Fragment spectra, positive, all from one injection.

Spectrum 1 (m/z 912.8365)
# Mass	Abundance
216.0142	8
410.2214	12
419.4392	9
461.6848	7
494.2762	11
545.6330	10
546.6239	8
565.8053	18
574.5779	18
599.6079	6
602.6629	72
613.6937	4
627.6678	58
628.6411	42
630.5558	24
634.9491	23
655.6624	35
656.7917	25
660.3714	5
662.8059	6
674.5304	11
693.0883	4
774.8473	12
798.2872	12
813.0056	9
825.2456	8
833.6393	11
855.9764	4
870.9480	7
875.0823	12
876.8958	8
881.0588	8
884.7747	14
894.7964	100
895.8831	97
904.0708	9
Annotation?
Tentative composition C59H110NO5+. A better scan would help confirm this. It comes off at 72.0 min.

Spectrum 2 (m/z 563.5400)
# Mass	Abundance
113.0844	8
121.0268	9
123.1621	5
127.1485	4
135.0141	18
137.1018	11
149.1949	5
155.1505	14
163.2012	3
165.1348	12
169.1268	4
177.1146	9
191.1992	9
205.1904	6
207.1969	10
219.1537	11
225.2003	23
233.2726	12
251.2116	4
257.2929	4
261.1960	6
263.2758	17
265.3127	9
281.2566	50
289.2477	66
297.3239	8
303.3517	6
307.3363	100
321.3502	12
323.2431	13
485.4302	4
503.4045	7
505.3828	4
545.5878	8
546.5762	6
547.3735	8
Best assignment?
Tentative composition C37H71O3+. Some main peaks are unassigned, so the spectrum may be mixed. It comes off at 72.6 min.

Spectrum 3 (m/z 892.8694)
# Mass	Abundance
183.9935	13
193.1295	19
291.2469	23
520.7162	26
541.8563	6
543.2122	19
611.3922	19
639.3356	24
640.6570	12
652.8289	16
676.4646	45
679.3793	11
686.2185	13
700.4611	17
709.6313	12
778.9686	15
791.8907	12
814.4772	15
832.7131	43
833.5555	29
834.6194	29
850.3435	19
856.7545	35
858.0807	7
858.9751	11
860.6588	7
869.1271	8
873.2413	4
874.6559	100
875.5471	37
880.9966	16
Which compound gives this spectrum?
Tentative composition C57H114NO5+. A better scan would help confirm this. It comes off at 73.6 min.

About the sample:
Source: Homo sapiens
MS platform: LTQ Orbitrap Velos
Run details: time: 0 h; strain: Calu-3; extract: MPLEx chloroform/methanol, organic phase (lipids); treatment: pandemic H1N1 influenza virus (Cal04); method: lipidomics LC-MS/MS, positive mode, C18 column, LTQ Orbitrap Velos; material: cultured lung cells, lipid extract
Title: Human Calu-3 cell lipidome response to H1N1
